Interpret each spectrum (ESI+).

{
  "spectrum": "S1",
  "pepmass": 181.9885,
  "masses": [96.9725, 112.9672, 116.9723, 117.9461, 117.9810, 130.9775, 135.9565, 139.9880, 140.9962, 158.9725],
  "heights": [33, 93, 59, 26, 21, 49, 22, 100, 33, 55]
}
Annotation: Reads as inorganic or metal-containing ion. (p = 0.80). It comes off at 8.4 min.

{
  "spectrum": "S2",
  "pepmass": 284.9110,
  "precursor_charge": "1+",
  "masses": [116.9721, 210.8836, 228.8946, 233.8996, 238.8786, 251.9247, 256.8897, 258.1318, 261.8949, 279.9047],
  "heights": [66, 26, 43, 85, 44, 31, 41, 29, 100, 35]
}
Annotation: Reads as inorganic or metal-containing ion. (p = 0.80). It comes off at 8.4 min.

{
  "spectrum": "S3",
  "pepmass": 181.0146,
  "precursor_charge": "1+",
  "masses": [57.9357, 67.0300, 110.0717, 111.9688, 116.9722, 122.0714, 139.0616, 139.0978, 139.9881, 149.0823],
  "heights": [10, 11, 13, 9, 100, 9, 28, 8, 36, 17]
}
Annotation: Likely nickel adduct ion: NiC6H9N3+. (p = 0.63). It comes off at 8.4 min.

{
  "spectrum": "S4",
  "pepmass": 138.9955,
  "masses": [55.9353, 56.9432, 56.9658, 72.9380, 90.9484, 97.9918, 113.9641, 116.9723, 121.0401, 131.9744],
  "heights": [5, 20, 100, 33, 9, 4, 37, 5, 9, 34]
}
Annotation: Reads as inorganic or metal-containing ion. (p = 0.80). It comes off at 8.4 min.

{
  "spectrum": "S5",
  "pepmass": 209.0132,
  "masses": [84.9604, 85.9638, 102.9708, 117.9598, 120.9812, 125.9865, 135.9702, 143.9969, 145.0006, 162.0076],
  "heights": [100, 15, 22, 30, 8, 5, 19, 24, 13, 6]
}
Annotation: Reads as inorganic or metal-containing ion. (p = 0.80). It comes off at 8.4 min.

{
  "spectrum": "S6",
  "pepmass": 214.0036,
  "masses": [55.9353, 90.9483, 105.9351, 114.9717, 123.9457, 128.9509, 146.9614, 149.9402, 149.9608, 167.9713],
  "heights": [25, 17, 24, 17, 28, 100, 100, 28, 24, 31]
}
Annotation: Reads as inorganic or metal-containing ion. (p = 0.80). It comes off at 8.5 min.

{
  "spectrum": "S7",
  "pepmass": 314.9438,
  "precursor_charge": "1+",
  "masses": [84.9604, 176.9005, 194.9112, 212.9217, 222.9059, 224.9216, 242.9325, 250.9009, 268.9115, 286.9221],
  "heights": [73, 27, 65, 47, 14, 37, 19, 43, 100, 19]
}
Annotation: Reads as inorganic or metal-containing ion. (p = 0.80). It comes off at 8.4 min.

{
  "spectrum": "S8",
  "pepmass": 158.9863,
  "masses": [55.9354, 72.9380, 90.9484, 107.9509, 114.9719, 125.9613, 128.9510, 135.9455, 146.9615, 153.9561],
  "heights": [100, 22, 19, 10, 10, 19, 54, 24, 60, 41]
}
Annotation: Reads as inorganic or metal-containing ion. (p = 0.80). It comes off at 8.4 min.

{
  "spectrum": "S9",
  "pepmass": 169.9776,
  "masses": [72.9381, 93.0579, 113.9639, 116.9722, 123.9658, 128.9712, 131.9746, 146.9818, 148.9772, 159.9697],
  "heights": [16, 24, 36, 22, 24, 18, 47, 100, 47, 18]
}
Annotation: Reads as inorganic or metal-containing ion. (p = 0.80). It comes off at 8.4 min.

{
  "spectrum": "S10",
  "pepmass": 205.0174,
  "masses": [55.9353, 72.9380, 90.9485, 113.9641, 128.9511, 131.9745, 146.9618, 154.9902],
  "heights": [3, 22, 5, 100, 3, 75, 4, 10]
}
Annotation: Reads as inorganic or metal-containing ion. (p = 0.80). It comes off at 8.4 min.

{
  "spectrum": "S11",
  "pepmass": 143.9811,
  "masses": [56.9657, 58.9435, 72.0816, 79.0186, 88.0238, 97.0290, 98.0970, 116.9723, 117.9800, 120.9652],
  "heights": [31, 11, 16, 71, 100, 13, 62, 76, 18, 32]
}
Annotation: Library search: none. No confident formula. It comes off at 8.4 min.

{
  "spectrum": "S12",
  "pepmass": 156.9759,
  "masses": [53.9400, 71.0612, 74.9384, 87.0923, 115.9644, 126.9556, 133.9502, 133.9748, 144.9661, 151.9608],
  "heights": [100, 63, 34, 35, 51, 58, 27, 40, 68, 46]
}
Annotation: Reads as inorganic or metal-containing ion. (p = 0.80). It comes off at 8.5 min.

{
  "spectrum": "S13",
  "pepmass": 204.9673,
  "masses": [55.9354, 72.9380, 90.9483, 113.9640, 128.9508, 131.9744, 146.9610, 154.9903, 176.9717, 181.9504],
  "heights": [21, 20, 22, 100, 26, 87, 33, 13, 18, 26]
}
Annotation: Reads as inorganic or metal-containing ion. (p = 0.80). It comes off at 8.5 min.

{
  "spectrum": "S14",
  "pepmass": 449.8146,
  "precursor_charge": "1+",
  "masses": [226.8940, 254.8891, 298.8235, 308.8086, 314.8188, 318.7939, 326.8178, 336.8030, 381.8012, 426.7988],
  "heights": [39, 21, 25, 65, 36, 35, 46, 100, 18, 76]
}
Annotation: Reads as inorganic or metal-containing ion. (p = 0.80). It comes off at 8.5 min.

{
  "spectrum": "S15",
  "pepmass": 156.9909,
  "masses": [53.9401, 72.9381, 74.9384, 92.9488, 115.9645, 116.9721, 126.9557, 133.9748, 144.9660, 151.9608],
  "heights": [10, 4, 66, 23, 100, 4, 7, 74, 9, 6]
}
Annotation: Reads as inorganic or metal-containing ion. (p = 0.80). It comes off at 8.4 min.

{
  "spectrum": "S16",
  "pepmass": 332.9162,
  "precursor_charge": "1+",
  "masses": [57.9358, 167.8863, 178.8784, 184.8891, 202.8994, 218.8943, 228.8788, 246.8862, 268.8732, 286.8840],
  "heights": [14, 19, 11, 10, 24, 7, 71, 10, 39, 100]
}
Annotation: Reads as inorganic or metal-containing ion. (p = 0.80). It comes off at 8.4 min.

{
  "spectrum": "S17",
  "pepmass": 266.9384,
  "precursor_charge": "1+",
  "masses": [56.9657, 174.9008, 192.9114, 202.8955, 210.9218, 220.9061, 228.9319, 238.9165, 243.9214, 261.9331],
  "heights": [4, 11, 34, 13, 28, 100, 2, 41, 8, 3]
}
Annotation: Reads as inorganic or metal-containing ion. (p = 0.80). It comes off at 8.4 min.

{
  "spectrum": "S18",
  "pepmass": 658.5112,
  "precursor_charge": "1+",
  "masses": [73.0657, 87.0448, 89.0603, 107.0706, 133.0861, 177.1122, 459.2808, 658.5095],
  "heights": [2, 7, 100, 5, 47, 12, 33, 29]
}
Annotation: C33H72NO11+; most likely C33H68O11 as [M+NH4]+. No structure assigned. (p = 0.78). It comes off at 8.4 min.
Peak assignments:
87.0448 C4H7O2+
89.0603 C4H9O2+
107.0706 C4H11O3+
133.0861 C6H13O3+
177.1122 C8H17O4+
459.2808 C20H43O11+
658.5095 precursor
Structure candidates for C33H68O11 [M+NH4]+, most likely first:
C13-Alcohol-10-ethoxylate, CCCCCCCCCCCCCOCCOCCOCCOCCOCCOCCOCCOCCOCCOCCO, p=23%
CCCCCCCCCCCC(C)OCCOCCOCCOCCOCCOCCOCCOCCOCCOCCO, p=20%
CC(C)CCCCCCCCCCOCCOCCOCCOCCOCCOCCOCCOCCOCCOCCO, p=5%
something else, p=52%

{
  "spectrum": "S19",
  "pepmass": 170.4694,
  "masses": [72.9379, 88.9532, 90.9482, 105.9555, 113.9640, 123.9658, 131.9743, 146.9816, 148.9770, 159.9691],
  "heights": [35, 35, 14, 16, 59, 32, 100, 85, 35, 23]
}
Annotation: Reads as inorganic or metal-containing ion. (p = 0.80). It comes off at 8.5 min.

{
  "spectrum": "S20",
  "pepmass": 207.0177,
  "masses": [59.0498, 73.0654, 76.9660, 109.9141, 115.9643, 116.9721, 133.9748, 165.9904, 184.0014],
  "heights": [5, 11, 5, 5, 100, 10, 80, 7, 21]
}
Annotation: Reads as inorganic or metal-containing ion. (p = 0.80). It comes off at 8.5 min.

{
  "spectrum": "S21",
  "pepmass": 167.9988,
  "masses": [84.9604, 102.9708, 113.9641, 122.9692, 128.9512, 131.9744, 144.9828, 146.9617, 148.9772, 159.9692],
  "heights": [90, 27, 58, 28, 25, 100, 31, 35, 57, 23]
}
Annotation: Reads as inorganic or metal-containing ion. (p = 0.80). It comes off at 8.5 min.

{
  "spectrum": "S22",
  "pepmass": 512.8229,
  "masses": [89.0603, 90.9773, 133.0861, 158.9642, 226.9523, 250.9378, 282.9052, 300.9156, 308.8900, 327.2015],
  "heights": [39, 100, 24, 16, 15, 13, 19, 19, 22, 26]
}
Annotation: Reads as inorganic or metal-containing ion. (p = 0.65). It comes off at 8.4 min.

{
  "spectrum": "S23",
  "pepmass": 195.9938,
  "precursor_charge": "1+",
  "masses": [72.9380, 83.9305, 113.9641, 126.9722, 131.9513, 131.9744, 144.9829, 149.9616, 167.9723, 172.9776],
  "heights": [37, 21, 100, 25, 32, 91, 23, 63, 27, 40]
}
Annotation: Reads as inorganic or metal-containing ion. (p = 0.80). It comes off at 8.4 min.

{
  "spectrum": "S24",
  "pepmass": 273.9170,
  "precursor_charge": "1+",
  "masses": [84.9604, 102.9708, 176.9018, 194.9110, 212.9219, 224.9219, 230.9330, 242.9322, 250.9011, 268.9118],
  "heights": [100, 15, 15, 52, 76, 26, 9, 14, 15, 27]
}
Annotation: Reads as inorganic or metal-containing ion. (p = 0.80). It comes off at 8.4 min.

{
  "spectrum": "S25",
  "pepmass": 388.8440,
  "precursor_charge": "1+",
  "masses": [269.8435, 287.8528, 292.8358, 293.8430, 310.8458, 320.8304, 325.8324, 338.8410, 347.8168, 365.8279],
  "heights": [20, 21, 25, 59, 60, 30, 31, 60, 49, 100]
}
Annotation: Reads as inorganic or metal-containing ion. (p = 0.80). It comes off at 8.5 min.

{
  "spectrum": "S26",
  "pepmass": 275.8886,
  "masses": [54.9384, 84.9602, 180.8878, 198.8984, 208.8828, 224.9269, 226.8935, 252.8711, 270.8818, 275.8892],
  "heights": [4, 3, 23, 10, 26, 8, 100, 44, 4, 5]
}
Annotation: Reads as inorganic or metal-containing ion. (p = 0.80). It comes off at 8.5 min.

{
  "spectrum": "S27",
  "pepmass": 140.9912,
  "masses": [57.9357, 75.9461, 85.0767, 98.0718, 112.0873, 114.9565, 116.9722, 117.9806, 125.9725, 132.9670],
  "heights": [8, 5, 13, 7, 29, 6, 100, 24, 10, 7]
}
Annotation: Reads as inorganic or metal-containing ion. (p = 0.80). It comes off at 8.4 min.

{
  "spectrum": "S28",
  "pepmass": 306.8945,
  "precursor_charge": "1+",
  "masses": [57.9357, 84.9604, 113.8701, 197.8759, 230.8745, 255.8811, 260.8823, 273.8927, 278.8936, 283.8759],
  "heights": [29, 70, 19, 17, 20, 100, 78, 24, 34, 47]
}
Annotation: Reads as inorganic or metal-containing ion. (p = 0.80). It comes off at 8.4 min.

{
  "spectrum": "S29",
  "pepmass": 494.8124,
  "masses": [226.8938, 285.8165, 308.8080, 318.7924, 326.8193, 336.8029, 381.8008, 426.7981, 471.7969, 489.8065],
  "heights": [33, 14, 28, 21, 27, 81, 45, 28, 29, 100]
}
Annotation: Reads as inorganic or metal-containing ion. (p = 0.80). It comes off at 8.4 min.

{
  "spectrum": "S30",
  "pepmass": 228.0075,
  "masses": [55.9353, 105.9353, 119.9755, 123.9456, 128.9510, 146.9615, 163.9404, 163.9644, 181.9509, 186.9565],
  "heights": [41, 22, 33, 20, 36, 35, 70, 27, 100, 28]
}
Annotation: Reads as inorganic or metal-containing ion. (p = 0.80). It comes off at 8.4 min.

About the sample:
Species: Solanum tuberosum
Mass spectrometer: Orbitrap
Sample: material: tuber skin (periderm); extract: methanol with 1% acetic acid
Repository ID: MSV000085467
